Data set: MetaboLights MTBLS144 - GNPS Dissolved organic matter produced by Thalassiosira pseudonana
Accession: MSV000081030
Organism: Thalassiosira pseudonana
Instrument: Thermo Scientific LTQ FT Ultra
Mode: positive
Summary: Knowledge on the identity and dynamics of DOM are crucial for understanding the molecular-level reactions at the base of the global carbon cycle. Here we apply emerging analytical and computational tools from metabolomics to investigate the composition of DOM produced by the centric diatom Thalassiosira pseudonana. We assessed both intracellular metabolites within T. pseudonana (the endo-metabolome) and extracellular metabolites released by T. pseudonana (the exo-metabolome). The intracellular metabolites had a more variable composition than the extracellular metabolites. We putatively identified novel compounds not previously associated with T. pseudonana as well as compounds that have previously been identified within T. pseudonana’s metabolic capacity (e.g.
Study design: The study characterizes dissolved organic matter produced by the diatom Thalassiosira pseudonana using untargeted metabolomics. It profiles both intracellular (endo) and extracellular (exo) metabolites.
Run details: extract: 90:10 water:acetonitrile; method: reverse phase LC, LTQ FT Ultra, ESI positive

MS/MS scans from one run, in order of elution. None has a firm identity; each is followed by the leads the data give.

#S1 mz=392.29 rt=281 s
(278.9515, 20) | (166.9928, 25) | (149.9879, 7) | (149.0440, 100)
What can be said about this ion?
Reads as siloxane background ion.

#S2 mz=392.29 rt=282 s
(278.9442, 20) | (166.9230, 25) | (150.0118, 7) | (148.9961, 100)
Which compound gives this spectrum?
Reads as siloxane background ion. This scan alone may not settle the call.

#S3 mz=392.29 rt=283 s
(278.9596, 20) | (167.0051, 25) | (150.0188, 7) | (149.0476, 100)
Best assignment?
Reads as siloxane background ion.

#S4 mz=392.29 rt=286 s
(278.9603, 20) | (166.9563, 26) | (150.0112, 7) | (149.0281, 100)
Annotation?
Reads as siloxane background ion. This scan alone may not settle the call.

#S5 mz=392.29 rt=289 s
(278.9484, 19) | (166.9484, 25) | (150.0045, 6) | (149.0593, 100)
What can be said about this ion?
Reads as siloxane background ion. This scan alone may not settle the call.

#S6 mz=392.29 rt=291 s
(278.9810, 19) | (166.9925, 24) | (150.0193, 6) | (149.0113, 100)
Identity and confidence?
Reads as siloxane background ion. This scan alone may not settle the call.

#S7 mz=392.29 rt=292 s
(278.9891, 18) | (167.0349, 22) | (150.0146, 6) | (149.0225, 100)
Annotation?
Reads as siloxane background ion. This scan alone may not settle the call.

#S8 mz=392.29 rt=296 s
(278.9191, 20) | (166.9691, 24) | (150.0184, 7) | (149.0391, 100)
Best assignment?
Reads as siloxane background ion. This scan alone may not settle the call.

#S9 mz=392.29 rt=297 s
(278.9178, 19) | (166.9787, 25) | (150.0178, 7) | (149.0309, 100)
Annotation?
Reads as siloxane background ion. This scan alone may not settle the call.

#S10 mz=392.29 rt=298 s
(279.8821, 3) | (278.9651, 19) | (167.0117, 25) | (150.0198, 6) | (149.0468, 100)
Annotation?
Reads as siloxane background ion.

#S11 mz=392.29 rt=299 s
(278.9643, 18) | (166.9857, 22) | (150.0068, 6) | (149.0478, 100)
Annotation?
Reads as siloxane background ion. This scan alone may not settle the call.

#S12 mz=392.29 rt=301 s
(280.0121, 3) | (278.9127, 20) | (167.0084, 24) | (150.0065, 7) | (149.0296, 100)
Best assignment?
Reads as siloxane background ion. This scan alone may not settle the call.

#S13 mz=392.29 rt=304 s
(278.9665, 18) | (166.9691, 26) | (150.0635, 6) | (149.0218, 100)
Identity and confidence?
Reads as siloxane background ion. This scan alone may not settle the call.

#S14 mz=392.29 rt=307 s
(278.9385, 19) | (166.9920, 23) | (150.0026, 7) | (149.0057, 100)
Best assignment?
Reads as siloxane background ion. This scan alone may not settle the call.

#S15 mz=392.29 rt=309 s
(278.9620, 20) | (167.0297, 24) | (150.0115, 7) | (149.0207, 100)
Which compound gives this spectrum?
Reads as siloxane background ion. This scan alone may not settle the call.

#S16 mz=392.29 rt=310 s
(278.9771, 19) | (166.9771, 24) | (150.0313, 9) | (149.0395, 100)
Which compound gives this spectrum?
Reads as siloxane background ion. This scan alone may not settle the call.

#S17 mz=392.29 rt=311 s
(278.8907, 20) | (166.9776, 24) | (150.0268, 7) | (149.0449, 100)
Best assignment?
Reads as siloxane background ion. This scan alone may not settle the call.

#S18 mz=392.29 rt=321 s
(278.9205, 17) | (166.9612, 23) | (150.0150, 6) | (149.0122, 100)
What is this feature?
Reads as siloxane background ion. This scan alone may not settle the call.

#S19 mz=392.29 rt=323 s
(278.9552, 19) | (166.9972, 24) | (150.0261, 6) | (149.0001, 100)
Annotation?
Reads as siloxane background ion. This scan alone may not settle the call.

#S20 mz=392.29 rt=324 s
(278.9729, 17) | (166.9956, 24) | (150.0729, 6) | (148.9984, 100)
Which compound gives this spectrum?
Reads as siloxane background ion. This scan alone may not settle the call.

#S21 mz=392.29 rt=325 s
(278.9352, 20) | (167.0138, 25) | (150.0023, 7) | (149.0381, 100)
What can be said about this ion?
Reads as siloxane background ion. This scan alone may not settle the call.

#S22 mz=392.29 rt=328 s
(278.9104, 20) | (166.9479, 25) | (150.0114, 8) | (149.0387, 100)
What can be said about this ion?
Reads as siloxane background ion. This scan alone may not settle the call.

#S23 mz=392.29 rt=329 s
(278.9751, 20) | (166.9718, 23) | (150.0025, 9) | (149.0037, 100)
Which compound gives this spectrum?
Reads as siloxane background ion. This scan alone may not settle the call.

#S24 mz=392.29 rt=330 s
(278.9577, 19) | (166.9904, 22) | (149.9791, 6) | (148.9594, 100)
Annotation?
Reads as siloxane background ion. This scan alone may not settle the call.

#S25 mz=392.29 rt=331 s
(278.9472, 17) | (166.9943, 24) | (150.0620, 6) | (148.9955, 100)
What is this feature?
Reads as siloxane background ion. This scan alone may not settle the call.

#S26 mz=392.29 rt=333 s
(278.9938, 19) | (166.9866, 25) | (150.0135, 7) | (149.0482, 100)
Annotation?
Reads as siloxane background ion. This scan alone may not settle the call.

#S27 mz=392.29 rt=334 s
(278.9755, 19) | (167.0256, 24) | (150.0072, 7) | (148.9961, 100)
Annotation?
Reads as siloxane background ion. This scan alone may not settle the call.

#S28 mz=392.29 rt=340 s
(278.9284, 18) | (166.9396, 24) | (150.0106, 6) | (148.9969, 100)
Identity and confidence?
Reads as siloxane background ion. This scan alone may not settle the call.

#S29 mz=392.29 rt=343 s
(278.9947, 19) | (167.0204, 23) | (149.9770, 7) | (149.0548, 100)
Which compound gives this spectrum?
Reads as siloxane background ion. This scan alone may not settle the call.

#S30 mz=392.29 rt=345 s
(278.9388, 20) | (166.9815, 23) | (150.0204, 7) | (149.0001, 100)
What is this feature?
Reads as siloxane background ion. This scan alone may not settle the call.

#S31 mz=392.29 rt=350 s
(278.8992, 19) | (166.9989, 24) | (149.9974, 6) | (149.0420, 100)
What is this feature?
Reads as siloxane background ion. This scan alone may not settle the call.

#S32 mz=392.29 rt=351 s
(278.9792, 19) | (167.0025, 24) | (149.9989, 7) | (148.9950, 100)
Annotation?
Reads as siloxane background ion. This scan alone may not settle the call.

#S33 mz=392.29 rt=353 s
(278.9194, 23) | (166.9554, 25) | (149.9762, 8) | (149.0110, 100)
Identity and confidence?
Reads as siloxane background ion. This scan alone may not settle the call.

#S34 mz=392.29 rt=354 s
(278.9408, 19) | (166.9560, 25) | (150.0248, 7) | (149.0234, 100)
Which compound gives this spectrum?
Reads as siloxane background ion. This scan alone may not settle the call.
